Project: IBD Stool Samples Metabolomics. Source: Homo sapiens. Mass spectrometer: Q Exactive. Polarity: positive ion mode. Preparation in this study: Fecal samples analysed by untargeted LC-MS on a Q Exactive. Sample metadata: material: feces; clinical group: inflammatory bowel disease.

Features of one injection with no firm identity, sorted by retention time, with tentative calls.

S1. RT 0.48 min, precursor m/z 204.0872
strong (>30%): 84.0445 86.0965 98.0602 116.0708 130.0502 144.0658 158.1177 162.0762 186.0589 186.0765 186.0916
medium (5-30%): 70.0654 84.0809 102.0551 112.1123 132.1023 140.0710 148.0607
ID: Tentatively 2-(propanoylamino)pentanedioic acid, CCC(=O)NC(CCC(=O)O)C(=O)O or a related isomer (C8H13NO5, [M+H]+). (p = 0.56).
Peak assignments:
- 186.0765: C8H12NO4+ (H2O lost)
- 162.0762: C6H12NO4+ (C2H2O lost)
- 148.0607: C5H10NO4+ (C3H4O lost)
- 144.0658: C6H10NO3+ (C2H4O2 lost)
- 140.0710: C7H10NO2+ (CH2O2 + H2O lost)
- 132.1023: C6H14NO2+ (C2O3 lost)
- 130.0502: C5H8NO3+ (C3H6O2 lost)
- 116.0708: C5H10NO2+ (C3H4O3 lost)
- 102.0551: C4H8NO2+ (C4H6O3 lost)
- 98.0602: C5H8NO+ (C3H6O4 lost)
- 86.0965: C5H12N+ (C3H2O5 lost)
- 84.0809: C5H10N+ (C3H4O5 lost)
- 84.0445: C4H6NO+ (C4H8O4 lost)
- 70.0654: C4H8N+ (C4H6O5 lost)
Possible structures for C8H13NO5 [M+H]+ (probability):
- 40% 2-(propanoylamino)pentanedioic acid, CCC(=O)NC(CCC(=O)O)C(=O)O
- 60% something else

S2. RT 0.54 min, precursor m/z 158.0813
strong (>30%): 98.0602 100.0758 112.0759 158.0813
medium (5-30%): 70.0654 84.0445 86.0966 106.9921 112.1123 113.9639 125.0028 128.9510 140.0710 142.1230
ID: Ion C7H12NO3+, likely [M+H]+ of C7H11NO3; structure open. (p = 0.78).
Peak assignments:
- 158.0813: C7H12NO3+ (precursor)
- 140.0710: C7H10NO2+ (H2O lost)
- 112.0759: C6H10NO+ (CH2O2 lost)
- 100.0758: C5H10NO+ (C2H2O2 lost)
- 98.0602: C5H8NO+ (C2H4O2 lost)
- 86.0966: C5H12N+ (C2O3 lost)
- 84.0445: C4H6NO+ (C3H6O2 lost)
- 70.0654: C4H8N+ (C3H4O3 lost)
Possible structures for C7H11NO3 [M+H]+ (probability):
- 14% N-acetylproline, CC(=O)N1CCCC1C(=O)O
- 86% something else

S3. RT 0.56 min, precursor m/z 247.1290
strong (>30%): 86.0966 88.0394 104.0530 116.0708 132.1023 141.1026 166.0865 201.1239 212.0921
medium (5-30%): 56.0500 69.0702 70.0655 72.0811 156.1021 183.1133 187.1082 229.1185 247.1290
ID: Tentatively Asp-Ile, CCC(C)C(NC(=O)C(N)CC(=O)O)C(=O)O or a related isomer (C10H18N2O5, [M+H]+). (p = 0.63).
Peak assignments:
- 247.1290: C10H19N2O5+ (precursor)
- 229.1185: C10H17N2O4+ (H2O lost)
- 212.0921: C10H14NO4+ (H2O + NH3 lost)
- 201.1239: C9H17N2O3+ (CH2O2 lost)
- 187.1082: C8H15N2O3+ (C2H4O2 lost)
- 183.1133: C9H15N2O2+ (CH2O2 + H2O lost)
- 166.0865: C9H12NO2+ (CH7NO3 lost)
- 156.1021: C8H14NO2+ (C2H5NO3 lost)
- 141.1026: C7H13N2O+ (C3H6O4 lost)
- 132.1023: C6H14NO2+ (C4H5NO3 lost)
- 116.0708: C5H10NO2+ (C5H9NO3 lost)
- 88.0394: C3H6NO2+ (C7H13NO3 lost)
- 86.0966: C5H12N+ (C5H7NO5 lost)
- 72.0811: C4H10N+ (C6H9NO5 lost)
- 70.0655: C4H8N+ (C6H11NO5 lost)
- 69.0702: C5H9+ (C5H10N2O5 lost)
- 56.0500: C3H6N+ (C7H13NO5 lost)
Possible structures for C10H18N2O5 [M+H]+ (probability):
- 63% Asp-Ile, CCC(C)C(NC(=O)C(N)CC(=O)O)C(=O)O
- 11% aspartylleucine, CC(C)CC(NC(=O)C(N)CC(=O)O)C(=O)O
- 26% something else

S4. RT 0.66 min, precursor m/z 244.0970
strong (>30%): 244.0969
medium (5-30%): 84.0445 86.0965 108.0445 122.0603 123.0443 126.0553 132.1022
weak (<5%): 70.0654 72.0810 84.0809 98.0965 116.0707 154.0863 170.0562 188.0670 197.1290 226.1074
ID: Ion C14H14NO3+, likely [M+H]+ of C14H13NO3; structure open.

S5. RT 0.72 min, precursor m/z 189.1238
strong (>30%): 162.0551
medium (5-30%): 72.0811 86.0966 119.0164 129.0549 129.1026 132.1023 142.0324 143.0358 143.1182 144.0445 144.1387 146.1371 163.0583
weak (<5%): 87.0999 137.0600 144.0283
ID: Ion C8H17N2O3+, likely [M+H]+ of C8H16N2O3; structure open. Some main peaks are unassigned, so the spectrum may be mixed.

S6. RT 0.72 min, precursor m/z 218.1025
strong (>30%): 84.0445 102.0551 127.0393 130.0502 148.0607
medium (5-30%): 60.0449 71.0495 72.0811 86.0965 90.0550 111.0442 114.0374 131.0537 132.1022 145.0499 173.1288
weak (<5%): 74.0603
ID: Tentatively 2-(butanoylamino)pentanedioic acid, CCCC(=O)NC(CCC(=O)O)C(=O)O (C9H15NO5, [M+H]+). Class: Carboxylic acids and derivatives. (p = 0.66).
Peak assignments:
- 148.0607: C5H10NO4+ (C4H6O lost)
- 145.0499: C6H9O4+ (C3H7NO lost)
- 132.1022: C6H14NO2+ (C3H2O3 lost)
- 130.0502: C5H8NO3+ (C4H8O2 lost)
- 127.0393: C6H7O3+ (C3H9NO2 lost)
- 111.0442: C6H7O2+ (C3H9NO3 lost)
- 102.0551: C4H8NO2+ (C5H8O3 lost)
- 90.0550: C3H8NO2+ (C6H8O3 lost)
- 86.0965: C5H12N+ (C4H4O5 lost)
- 84.0445: C4H6NO+ (C5H10O4 lost)
- 74.0603: C3H8NO+ (C6H8O4 lost)
- 72.0811: C4H10N+ (C5H6O5 lost)
- 71.0495: C4H7O+ (C5H9NO4 lost)
- 60.0449: C2H6NO+ (C7H10O4 lost)
Possible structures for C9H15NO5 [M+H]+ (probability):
- 66% 2-(butanoylamino)pentanedioic acid, CCCC(=O)NC(CCC(=O)O)C(=O)O
- 34% something else

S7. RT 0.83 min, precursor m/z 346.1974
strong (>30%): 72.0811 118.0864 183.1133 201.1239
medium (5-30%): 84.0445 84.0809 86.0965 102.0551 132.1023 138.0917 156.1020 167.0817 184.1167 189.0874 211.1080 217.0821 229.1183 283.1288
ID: Tentatively Glu-Val-Val, CC(C)C(NC(=O)C(NC(=O)C(N)CCC(=O)O)C(C)C)C(=O)O or a related isomer (C15H27N3O6, [M+H]+). (p = 0.61).
Peak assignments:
- 283.1288: C13H19N2O5+ (C2H9NO lost)
- 229.1183: C10H17N2O4+ (C5H11NO2 lost)
- 217.0821: C8H13N2O5+ (C7H15NO lost)
- 211.1080: C10H15N2O3+ (C5H13NO3 lost)
- 201.1239: C9H17N2O3+ (C6H11NO3 lost)
- 189.0874: C7H13N2O4+ (C8H15NO2 lost)
- 183.1133: C9H15N2O2+ (C6H13NO4 lost)
- 167.0817: C8H11N2O2+ (C7H17NO4 lost)
- 156.1020: C8H14NO2+ (C7H14N2O4 lost)
- 138.0917: C8H12NO+
- 132.1023: C6H14NO2+
- 118.0864: C5H12NO2+
- 102.0551: C4H8NO2+
- 86.0965: C5H12N+
- 84.0809: C5H10N+
- 84.0445: C4H6NO+
- 72.0811: C4H10N+
Possible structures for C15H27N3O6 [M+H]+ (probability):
- 61% Glu-Val-Val, CC(C)C(NC(=O)C(NC(=O)C(N)CCC(=O)O)C(C)C)C(=O)O
- 39% something else

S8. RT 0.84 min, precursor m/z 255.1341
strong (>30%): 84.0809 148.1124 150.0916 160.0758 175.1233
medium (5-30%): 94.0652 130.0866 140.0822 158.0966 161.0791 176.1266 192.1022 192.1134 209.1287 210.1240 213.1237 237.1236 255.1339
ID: Tentatively pyrraline, NC(CCCCn1c(C=O)ccc1CO)C(=O)O or a related isomer (C12H18N2O4, [M+H]+). (p = 0.58).
Peak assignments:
- 255.1339: C12H19N2O4+ (precursor)
- 237.1236: C12H17N2O3+ (H2O lost)
- 213.1237: C10H17N2O3+ (C2H2O lost)
- 209.1287: C11H17N2O2+ (CH2O2 lost)
- 192.1022: C11H14NO2+ (CH5NO2 lost)
- 175.1233: C11H15N2+ (CH4O4 lost)
- 160.0758: C10H10NO+ (C2H9NO3 lost)
- 158.0966: C11H12N+ (CH7NO4 lost)
- 150.0916: C9H12NO+ (C3H7NO3 lost)
- 148.1124: C10H14N+ (C2H5NO4 lost)
- 130.0866: C6H12NO2+ (C6H7NO2 lost)
- 94.0652: C6H8N+ (C6H11NO4 lost)
- 84.0809: C5H10N+ (C7H9NO4 lost)
Possible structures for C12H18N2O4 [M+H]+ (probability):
- 31% pyrraline, NC(CCCCn1c(C=O)ccc1CO)C(=O)O
- 12% CCCCC(N)(C(=O)O)n1c(C=O)ccc1CO
- 57% something else

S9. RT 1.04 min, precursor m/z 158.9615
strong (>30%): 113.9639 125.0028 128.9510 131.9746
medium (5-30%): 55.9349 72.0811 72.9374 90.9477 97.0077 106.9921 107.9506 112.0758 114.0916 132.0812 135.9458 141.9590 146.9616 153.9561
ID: Likely inorganic or metal-containing ion. (p = 0.80)

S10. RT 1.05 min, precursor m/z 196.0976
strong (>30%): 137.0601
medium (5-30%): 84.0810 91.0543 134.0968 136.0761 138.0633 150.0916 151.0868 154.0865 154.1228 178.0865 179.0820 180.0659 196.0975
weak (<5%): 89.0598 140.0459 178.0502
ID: Tentatively N-Acetyldopamine, CC(=O)NCCc1ccc(O)c(O)c1 (C10H13NO3, [M+H]+). This scan alone may not settle the call. (p = 0.68).
Peak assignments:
- 196.0975: C10H14NO3+ (precursor)
- 180.0659: C9H10NO3+ (CH4 lost)
- 178.0865: C10H12NO2+ (H2O lost)
- 154.0865: C8H12NO2+ (C2H2O lost)
- 150.0916: C9H12NO+ (CH2O2 lost)
- 137.0601: C8H9O2+ (C2H5NO lost)
- 136.0761: C8H10NO+ (C2H4O2 lost)
- 134.0968: C9H12N+ (CH2O3 lost)
- 91.0543: C7H7+ (C3H7NO3 lost)
- 89.0598: C4H9O2+ (C6H5NO lost)
- 84.0810: C5H10N+ (C5H4O3 lost)
Possible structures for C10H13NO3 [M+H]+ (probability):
- 68% N-Acetyldopamine, CC(=O)NCCc1ccc(O)c(O)c1
- 32% something else

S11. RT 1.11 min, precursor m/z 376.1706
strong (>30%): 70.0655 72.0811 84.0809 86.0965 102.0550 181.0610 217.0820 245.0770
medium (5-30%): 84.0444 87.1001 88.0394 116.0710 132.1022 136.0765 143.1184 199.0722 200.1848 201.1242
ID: Ion C15H26N3O8+, likely [M+H]+ of C15H25N3O8; structure open. (p = 0.93).
Peak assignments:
- 245.0770: C9H13N2O6+ (C6H13NO2 lost)
- 217.0820: C8H13N2O5+ (C7H13NO3 lost)
- 201.1242: C9H17N2O3+ (C6H9NO5 lost)
- 199.0722: C8H11N2O4+ (C7H15NO4 lost)
- 181.0610: C8H9N2O3+ (C7H17NO5 lost)
- 143.1184: C7H15N2O+
- 136.0765: C8H10NO+
- 132.1022: C6H14NO2+
- 116.0710: C5H10NO2+
- 102.0550: C4H8NO2+
- 88.0394: C3H6NO2+
- 86.0965: C5H12N+
- 84.0809: C5H10N+
- 84.0444: C4H6NO+
- 72.0811: C4H10N+
- 70.0655: C4H8N+
Possible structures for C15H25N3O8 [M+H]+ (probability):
- 12% Asp-Glu-Ile, CCC(C)C(NC(=O)C(CCC(=O)O)NC(=O)C(N)CC(=O)O)C(=O)O
- 10% Asp-Glu-Leu, CC(C)CC(NC(=O)C(CCC(=O)O)NC(=O)C(N)CC(=O)O)C(=O)O
- 3% Glu-Asp-Leu, CC(C)CC(NC(=O)C(CC(=O)O)NC(=O)C(N)CCC(=O)O)C(=O)O
- 75% something else

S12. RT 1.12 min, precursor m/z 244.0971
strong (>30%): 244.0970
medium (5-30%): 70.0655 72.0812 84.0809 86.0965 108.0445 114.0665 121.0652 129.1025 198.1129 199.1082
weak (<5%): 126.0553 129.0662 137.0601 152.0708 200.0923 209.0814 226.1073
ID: Best ion formula, uncertain: C14H14NO3+. This scan alone may not settle the call.

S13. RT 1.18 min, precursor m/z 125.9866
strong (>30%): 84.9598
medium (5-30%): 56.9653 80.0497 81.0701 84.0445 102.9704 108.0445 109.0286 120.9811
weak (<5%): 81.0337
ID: Likely calcium adduct ion: CaC3H4NO2+. (p = 0.65)

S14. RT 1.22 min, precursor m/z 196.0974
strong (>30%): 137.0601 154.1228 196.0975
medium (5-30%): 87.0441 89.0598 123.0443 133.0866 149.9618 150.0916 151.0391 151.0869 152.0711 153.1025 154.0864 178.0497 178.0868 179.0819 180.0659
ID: Best ion formula, uncertain: C10H14NO3+. (p = 0.85).
Peak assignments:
- 196.0975: C10H14NO3+ (precursor)
- 180.0659: C9H10NO3+ (CH4 lost)
- 178.0868: C10H12NO2+ (H2O lost)
- 154.0864: C8H12NO2+ (C2H2O lost)
- 152.0711: C8H10NO2+ (C2H4O lost)
- 151.0391: C8H7O3+ (C2H7N lost)
- 150.0916: C9H12NO+ (CH2O2 lost)
- 137.0601: C8H9O2+ (C2H5NO lost)
- 123.0443: C7H7O2+ (C3H7NO lost)
- 89.0598: C4H9O2+ (C6H5NO lost)
- 87.0441: C4H7O2+ (C6H7NO lost)
Possible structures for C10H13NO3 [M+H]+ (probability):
- 22% N-Acetyldopamine, CC(=O)NCCc1ccc(O)c(O)c1
- 78% something else

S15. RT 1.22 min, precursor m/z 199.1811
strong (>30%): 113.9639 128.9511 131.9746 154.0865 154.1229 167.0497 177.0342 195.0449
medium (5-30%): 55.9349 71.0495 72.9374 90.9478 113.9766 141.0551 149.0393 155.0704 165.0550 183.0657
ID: Precursor loses C2H7N to 154.1229. Low-mass fragments fit 154.1229 C9H16NO+, 71.0495 C4H7O+.
